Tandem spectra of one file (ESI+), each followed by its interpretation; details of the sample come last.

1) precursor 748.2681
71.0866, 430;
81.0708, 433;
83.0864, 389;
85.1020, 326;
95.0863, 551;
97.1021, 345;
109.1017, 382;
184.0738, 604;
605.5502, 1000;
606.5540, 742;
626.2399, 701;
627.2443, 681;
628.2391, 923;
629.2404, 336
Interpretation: Fragments with one fitting formula: 109.1017 C8H13+, 97.1021 C7H13+, 95.0863 C7H11+, 85.1020 C6H13+, 83.0864 C6H11+, 81.0708 C6H9+, 71.0866 C5H11+. Eluted at 15.4 min.

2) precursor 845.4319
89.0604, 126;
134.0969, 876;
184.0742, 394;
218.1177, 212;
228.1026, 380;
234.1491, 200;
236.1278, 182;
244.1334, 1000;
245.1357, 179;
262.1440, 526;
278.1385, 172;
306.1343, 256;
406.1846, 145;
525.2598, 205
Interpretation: Fragments with one fitting formula: 134.0969 C9H12N+, 89.0604 C4H9O2+. Eluted at 15.4 min.

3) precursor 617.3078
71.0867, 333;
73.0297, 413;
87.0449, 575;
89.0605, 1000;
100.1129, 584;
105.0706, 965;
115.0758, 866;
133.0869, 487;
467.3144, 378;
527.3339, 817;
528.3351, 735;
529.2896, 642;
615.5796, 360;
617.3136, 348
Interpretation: Fragments with one fitting formula: 133.0869 C6H13O3+, 105.0706 C8H9+, 100.1129 C6H14N+, 89.0605 C4H9O2+, 87.0449 C4H7O2+, 71.0867 C5H11+. Commonly read as 133.0869 (polyethylene glycol unit), 89.0605 (polyethylene glycol unit), though other structures fit. Eluted at 15.4 min.

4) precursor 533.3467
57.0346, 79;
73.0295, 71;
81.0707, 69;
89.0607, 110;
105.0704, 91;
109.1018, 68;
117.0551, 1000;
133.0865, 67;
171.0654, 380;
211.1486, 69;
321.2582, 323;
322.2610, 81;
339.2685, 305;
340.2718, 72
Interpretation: Fragments with one fitting formula: 133.0865 C6H13O3+, 117.0551 C5H9O3+, 109.1018 C8H13+, 105.0704 C8H9+, 89.0607 C4H9O2+, 81.0707 C6H9+, 73.0295 C3H5O2+. Eluted at 15.4 min.

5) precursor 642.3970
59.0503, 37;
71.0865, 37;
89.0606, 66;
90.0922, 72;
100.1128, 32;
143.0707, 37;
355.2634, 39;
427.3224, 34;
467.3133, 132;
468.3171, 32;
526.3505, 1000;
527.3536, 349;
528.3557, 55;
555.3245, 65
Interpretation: Tentative composition C35H57NNaO8+. Another ion of the same compound would help confirm this. Estimated probability 0.81. Eluted at 15.5 min.
Peaks: 90.0922 C4H12NO+ | 467.3133 C28H44NaO4+ | 526.3505 C30H49NNaO5+

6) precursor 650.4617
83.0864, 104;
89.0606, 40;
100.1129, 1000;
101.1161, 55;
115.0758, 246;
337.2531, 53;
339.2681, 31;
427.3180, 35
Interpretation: Fragments with one fitting formula: 100.1129 C6H14N+, 83.0864 C6H11+. Eluted at 15.5 min.

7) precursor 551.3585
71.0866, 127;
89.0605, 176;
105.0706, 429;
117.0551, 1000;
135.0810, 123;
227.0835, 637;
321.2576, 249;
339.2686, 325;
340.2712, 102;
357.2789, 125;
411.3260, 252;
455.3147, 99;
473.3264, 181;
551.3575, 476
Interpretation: Tentative composition C31H51O8+. Another ion of the same compound would help confirm this. Estimated probability 0.77. Eluted at 15.5 min.
Peaks: 71.0866 C5H11+ | 105.0706 C8H9+ | 117.0551 C5H9O3+ | 135.0810 C9H11O+ | 339.2686 C24H35O+ | 357.2789 C24H37O2+ | 411.3260 C28H43O2+ | 455.3147 C29H43O4+ loss of C2H8O4 | 473.3264 C29H45O5+ loss of C2H6O3 | 551.3575 C31H51O8+ (precursor)

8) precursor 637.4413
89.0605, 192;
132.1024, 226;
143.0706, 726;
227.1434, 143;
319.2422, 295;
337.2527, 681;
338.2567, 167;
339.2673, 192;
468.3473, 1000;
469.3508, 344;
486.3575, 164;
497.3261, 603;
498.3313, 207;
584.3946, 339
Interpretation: Tentative composition C35H61N2O8+. Estimated probability 0.57. Eluted at 15.5 min.
Candidates for C35H60N2O8 [M+H]+, with the chance of each: 15% CC(CCC(=O)NC(CCCCNC(=O)OC(C)(C)C)C(=O)O)C1CCC2C3C(O)CC4CC(O)CCC4(C)C3CC(O)C12C | 85% none of these
Peaks: 132.1024 C6H14NO2+ | 227.1434 C16H19O+ | 319.2422 C24H31+ | 337.2527 C24H33O+ | 339.2673 C19H35N2O3+ | 468.3473 C27H48O6+• | 497.3261 C26H45N2O7+ | 584.3946 C35H54NO6+ loss of 2 H2O + NH3

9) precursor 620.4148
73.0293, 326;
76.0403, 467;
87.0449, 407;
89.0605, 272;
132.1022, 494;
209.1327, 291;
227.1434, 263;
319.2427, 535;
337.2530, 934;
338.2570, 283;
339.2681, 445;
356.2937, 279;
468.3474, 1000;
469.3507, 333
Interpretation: Tentative composition C35H58NO8+. Estimated probability 0.84. Eluted at 15.5 min.
Peaks: 73.0293 C3H5O2+ | 76.0403 C2H6NO2+ | 87.0449 C4H7O2+ | 132.1022 C6H14NO2+ | 209.1327 C16H17+ | 227.1434 C16H19O+ | 319.2427 C24H31+ | 337.2530 C24H33O+ | 339.2681 C24H35O+ | 468.3474 C30H46NO3+

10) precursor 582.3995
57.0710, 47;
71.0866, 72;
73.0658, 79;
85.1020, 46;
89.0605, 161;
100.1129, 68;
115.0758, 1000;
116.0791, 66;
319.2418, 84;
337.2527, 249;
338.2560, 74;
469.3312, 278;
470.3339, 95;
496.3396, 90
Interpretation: Likely formula C32H52O8 ([M+NH4]+, ion C32H56NO8+). Another ion of the same compound would help confirm this. Estimated probability 0.90. Eluted at 15.5 min.
Peaks: 57.0710 C4H9+ | 71.0866 C5H11+ | 73.0658 C4H9O+ | 85.1020 C6H13+ | 115.0758 C6H11O2+ | 319.2418 C24H31+ | 469.3312 C30H45O4+

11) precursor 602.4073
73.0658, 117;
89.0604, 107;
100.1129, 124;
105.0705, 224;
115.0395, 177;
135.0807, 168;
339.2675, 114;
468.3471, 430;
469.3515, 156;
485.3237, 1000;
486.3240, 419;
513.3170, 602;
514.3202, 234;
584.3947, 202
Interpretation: Fragments with one fitting formula: 115.0395 C5H7O3+, 105.0705 C8H9+, 100.1129 C6H14N+, 89.0604 C4H9O2+, 73.0658 C4H9O+. Eluted at 15.5 min.

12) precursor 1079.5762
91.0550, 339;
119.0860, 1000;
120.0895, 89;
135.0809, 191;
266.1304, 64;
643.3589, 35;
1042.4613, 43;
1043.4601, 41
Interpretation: Fragments with one fitting formula: 119.0860 C9H11+, 91.0550 C7H7+. Commonly read as 91.0550 (benzyl or tropylium), though other structures fit. Eluted at 15.5 min.

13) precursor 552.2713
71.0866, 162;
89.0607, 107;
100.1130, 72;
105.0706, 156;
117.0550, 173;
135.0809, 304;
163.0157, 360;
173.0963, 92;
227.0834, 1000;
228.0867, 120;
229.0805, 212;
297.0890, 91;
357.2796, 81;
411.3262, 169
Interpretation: Fragments with one fitting formula: 117.0550 C5H9O3+, 105.0706 C8H9+, 100.1130 C6H14N+, 89.0607 C4H9O2+, 71.0866 C5H11+. Eluted at 15.6 min.

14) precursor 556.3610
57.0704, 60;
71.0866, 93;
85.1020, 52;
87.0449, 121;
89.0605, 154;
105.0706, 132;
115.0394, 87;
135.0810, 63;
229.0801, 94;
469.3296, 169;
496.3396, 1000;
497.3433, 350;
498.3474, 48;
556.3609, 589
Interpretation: Likely formula C31H51NO6 ([M+Na]+, ion C31H51NNaO6+). Another ion of the same compound would help confirm this. Estimated probability 0.90. Eluted at 15.6 min.
Peaks: 57.0704 C4H9+ | 71.0866 C5H11+ | 85.1020 C6H13+ | 87.0449 C4H7O2+ | 105.0706 C8H9+ | 115.0394 C5H7O3+ | 135.0810 C9H11O+ | 469.3296 C28H46NaO4+ loss of C3H5NO2 | 496.3396 C29H47NNaO4+ loss of C2H4O2 | 556.3609 C31H51NNaO6+ (precursor)

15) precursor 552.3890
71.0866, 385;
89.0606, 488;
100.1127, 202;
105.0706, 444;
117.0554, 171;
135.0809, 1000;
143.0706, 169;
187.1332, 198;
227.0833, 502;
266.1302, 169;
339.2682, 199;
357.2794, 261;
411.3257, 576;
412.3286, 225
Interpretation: Tentative composition C31H54NO7+. A better scan would help confirm this. Estimated probability 0.81. Eluted at 15.6 min.
Peaks: 71.0866 C5H11+ | 105.0706 C8H9+ | 117.0554 C5H9O3+ | 135.0809 C9H11O+ | 187.1332 C10H19O3+ | 266.1302 C18H18O2+• | 357.2794 C24H37O2+ | 411.3257 C28H43O2+

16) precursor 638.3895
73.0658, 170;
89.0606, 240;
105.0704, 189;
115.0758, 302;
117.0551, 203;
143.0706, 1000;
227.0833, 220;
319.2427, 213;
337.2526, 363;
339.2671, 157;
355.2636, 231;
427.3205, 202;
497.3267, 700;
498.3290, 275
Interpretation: Formula candidates: C34H56NO10+ (88% of fragment height). Under C34H56NO10+: peaks explained: 497.3267 C31H45O5+, 427.3205 C28H43O3+, 355.2636 C24H35O2+, 337.2526 C24H33O+, 319.2427 C24H31+, 117.0551 C5H9O3+, 115.0758 C6H11O2+, 105.0704 C8H9+, 73.0658 C4H9O+. Eluted at 15.6 min.

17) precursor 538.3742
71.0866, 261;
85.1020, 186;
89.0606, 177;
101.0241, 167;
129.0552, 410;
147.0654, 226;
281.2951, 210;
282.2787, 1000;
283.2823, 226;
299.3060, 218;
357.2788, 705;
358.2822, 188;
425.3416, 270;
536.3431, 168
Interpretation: Tentative composition C30H52NO7+. Estimated probability 0.72. Eluted at 15.7 min.
Peaks: 71.0866 C5H11+ | 85.1020 C6H13+ | 101.0241 C4H5O3+ | 129.0552 C6H9O3+ | 147.0654 C6H11O4+ | 282.2787 C18H36NO+ | 357.2788 C24H37O2+ | 425.3416 C29H45O2+

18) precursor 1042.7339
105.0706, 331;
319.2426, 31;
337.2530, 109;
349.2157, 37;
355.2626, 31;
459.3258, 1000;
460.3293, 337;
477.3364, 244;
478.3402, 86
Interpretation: Likely formula C32H48O5 ([2M+NH4]+, ion C64H100NO10+). Another ion of the same compound would help confirm this. Estimated probability 0.76. Eluted at 15.7 min.
Peaks: 105.0706 C8H9+ | 337.2530 C24H33O+ | 459.3258 C32H43O2+ | 477.3364 C32H45O3+

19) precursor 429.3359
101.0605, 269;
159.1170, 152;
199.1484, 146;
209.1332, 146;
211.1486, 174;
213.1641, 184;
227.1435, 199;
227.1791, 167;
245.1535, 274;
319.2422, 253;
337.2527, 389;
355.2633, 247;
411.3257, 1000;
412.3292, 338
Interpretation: [M+H-2H2O]+ of C28H48O5; a weak lead is CC(C)COC(=O)CCC(C)C1CCC2C3C(O)CC4CC(O)CCC4(C)C3CC(O)C12C or something close to it. Estimated probability 0.51. Eluted at 15.7 min.
Candidates for C28H48O5 [M+H-2H2O]+, with the chance of each: 18% CC(CCC(=O)OC(C)(C)C)C1CCC2C3C(O)CC4CC(O)CCC4(C)C3CC(O)C12C | 8% CC(C)COC(=O)CCC(C)C1CCC2C3C(O)CC4CC(O)CCC4(C)C3CC(O)C12C | 74% none of these
Peaks: 101.0605 C5H9O2+ | 159.1170 C12H15+ | 199.1484 C15H19+ | 209.1332 C16H17+ | 211.1486 C16H19+ | 213.1641 C16H21+ | 227.1435 C16H19O+ | 227.1791 C17H23+ | 245.1535 C16H21O2+ | 355.2633 C24H35O2+ loss of C4H10O | 411.3257 C28H43O2+ loss of H2O

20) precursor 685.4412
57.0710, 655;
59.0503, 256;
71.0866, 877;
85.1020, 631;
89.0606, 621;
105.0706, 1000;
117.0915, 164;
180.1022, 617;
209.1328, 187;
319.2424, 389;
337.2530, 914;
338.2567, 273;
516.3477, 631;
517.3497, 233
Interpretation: Fragments with one fitting formula: 105.0706 C8H9+, 89.0606 C4H9O2+, 85.1020 C6H13+, 71.0866 C5H11+, 59.0503 C3H7O+. Commonly read as 89.0606 (polyethylene glycol unit), though other structures fit. Eluted at 15.7 min.

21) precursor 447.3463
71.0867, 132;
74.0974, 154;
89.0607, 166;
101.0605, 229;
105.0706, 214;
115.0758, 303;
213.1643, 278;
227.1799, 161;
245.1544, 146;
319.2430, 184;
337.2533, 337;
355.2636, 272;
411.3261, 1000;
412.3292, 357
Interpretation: [M+H-H2O]+ of C28H48O5; a weak lead is CC(CCC(=O)OC(C)(C)C)C1CCC2C3C(O)CC4CC(O)CCC4(C)C3CC(O)C12C or something close to it. Estimated probability 0.51. Eluted at 15.7 min.
Candidates for C28H48O5 [M+H-H2O]+, with the chance of each: 29% CC(CCC(=O)OC(C)(C)C)C1CCC2C3C(O)CC4CC(O)CCC4(C)C3CC(O)C12C | 3% CC(C)COC(=O)CCC(C)C1CCC2C3C(O)CC4CC(O)CCC4(C)C3CC(O)C12C | 68% none of these
Peaks: 71.0867 C5H11+ | 101.0605 C5H9O2+ | 105.0706 C8H9+ | 115.0758 C6H11O2+ | 213.1643 C16H21+ | 227.1799 C17H23+ | 245.1544 C16H21O2+ | 411.3261 C28H43O2+ loss of 2 H2O

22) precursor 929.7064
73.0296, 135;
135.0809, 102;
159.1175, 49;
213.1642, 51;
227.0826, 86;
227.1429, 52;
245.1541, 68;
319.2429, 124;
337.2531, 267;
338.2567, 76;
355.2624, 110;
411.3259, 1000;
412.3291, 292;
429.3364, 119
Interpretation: Tentative composition C56H97O10+. Estimated probability 0.81. Eluted at 15.8 min.
Candidates for C28H48O5 [2M+H]+, with the chance of each: 10% CC(C)COC(=O)CCC(C)C1CCC2C3C(O)CC4CC(O)CCC4(C)C3CC(O)C12C | 4% CC(CCC(=O)OC(C)(C)C)C1CCC2C3C(O)CC4CC(O)CCC4(C)C3CC(O)C12C | 4% CCC(C)OC(=O)CCC(C)C1CCC2C3C(O)CC4CC(O)CCC4(C)C3CC(O)C12C | 82% none of these
Peaks: 73.0296 C3H5O2+ | 135.0809 C9H11O+ | 159.1175 C12H15+ | 213.1642 C16H21+ | 227.1429 C16H19O+ | 245.1541 C16H21O2+ | 319.2429 C24H31+ | 337.2531 C24H33O+ | 411.3259 C28H43O2+ | 429.3364 C28H45O3+

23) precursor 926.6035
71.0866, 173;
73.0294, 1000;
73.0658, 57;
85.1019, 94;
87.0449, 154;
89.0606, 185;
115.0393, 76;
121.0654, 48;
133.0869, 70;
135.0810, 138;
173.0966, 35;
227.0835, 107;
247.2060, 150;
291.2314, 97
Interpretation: Fragments with one fitting formula: 133.0869 C6H13O3+, 115.0393 C5H7O3+, 89.0606 C4H9O2+, 87.0449 C4H7O2+, 85.1019 C6H13+, 73.0658 C4H9O+, 73.0294 C3H5O2+, 71.0866 C5H11+. Commonly read as 89.0606 (polyethylene glycol unit), though other structures fit. Eluted at 15.8 min.

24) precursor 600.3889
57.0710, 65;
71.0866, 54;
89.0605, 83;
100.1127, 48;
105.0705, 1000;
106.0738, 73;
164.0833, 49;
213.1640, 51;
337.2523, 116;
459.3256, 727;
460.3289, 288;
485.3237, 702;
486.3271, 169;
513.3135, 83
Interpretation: Fragments with one fitting formula: 105.0705 C8H9+, 89.0605 C4H9O2+, 71.0866 C5H11+, 57.0710 C4H9+. Eluted at 15.8 min.

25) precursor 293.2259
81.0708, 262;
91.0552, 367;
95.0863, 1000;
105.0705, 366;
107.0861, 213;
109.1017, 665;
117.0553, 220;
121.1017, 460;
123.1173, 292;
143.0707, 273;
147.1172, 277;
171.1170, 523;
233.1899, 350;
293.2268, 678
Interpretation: Tentative composition C22H29+. Estimated probability 0.52. Eluted at 15.8 min.
Peaks: 81.0708 C6H9+ | 91.0552 C7H7+ | 95.0863 C7H11+ | 105.0705 C8H9+ | 107.0861 C8H11+ | 109.1017 C8H13+ | 121.1017 C9H13+ | 123.1173 C9H15+ | 147.1172 C11H15+ | 171.1170 C13H15+ | 293.2268 C22H29+ (precursor)

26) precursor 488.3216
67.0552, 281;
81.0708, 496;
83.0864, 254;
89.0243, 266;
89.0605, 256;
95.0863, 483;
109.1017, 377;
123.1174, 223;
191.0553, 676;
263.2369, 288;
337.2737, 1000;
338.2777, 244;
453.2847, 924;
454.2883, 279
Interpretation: Tentative composition C25H46NO8+. Eluted at 15.8 min.
Peaks: 67.0552 C5H7+ | 81.0708 C6H9+ | 83.0864 C6H11+ | 89.0243 C3H5O3+ | 89.0605 C4H9O2+ | 95.0863 C7H11+ | 109.1017 C8H13+ | 123.1174 C9H15+ | 191.0553 C7H11O6+ | 263.2369 C18H31O+ | 337.2737 C21H37O3+ | 453.2847 C25H41O7+ loss of H2O + NH3

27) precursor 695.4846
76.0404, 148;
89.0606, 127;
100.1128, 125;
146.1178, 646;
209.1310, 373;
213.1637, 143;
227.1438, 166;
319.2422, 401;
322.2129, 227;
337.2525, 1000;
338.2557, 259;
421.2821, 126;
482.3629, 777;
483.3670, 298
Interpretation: Fragments with one fitting formula: 100.1128 C6H14N+, 89.0606 C4H9O2+, 76.0404 C2H6NO2+. Eluted at 15.8 min.

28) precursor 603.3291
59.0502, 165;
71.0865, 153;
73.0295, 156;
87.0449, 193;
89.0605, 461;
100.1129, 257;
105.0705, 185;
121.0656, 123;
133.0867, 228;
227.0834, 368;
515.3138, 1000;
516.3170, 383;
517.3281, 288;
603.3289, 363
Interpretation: Fragments with one fitting formula: 133.0867 C6H13O3+, 121.0656 C8H9O+, 105.0705 C8H9+, 100.1129 C6H14N+, 89.0605 C4H9O2+, 87.0449 C4H7O2+, 73.0295 C3H5O2+, 71.0865 C5H11+, 59.0502 C3H7O+. Commonly read as 133.0867 (polyethylene glycol unit), 89.0605 (polyethylene glycol unit), though other structures fit. Eluted at 15.8 min.

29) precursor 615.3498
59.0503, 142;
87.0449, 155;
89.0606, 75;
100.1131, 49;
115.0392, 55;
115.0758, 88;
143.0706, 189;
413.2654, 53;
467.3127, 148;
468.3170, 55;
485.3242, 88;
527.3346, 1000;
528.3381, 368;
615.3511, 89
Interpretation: Tentative composition C33H52NaO9+. Estimated probability 0.56. Eluted at 15.9 min.
Peaks: 59.0503 C3H7O+ | 87.0449 C4H7O2+ | 115.0392 C5H7O3+ | 115.0758 C6H11O2+ | 413.2654 C24H38NaO4+ | 467.3127 C28H44NaO4+ | 485.3242 C28H46NaO5+ | 527.3346 C30H48NaO6+ loss of C3H4O3 | 615.3511 C33H52NaO9+ (precursor)

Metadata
Organism: Fusarium fujikuroi
MS platform: Q Exactive
Study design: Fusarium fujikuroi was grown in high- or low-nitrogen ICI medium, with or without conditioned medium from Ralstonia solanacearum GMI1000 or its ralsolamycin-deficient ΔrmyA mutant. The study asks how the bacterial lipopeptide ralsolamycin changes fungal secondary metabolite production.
Medium: high-nitrogen ICI medium (60 mM NH4NO3)
Material: culture extract
Treatment: unconditioned medium control
Study: Fusarium
Accession: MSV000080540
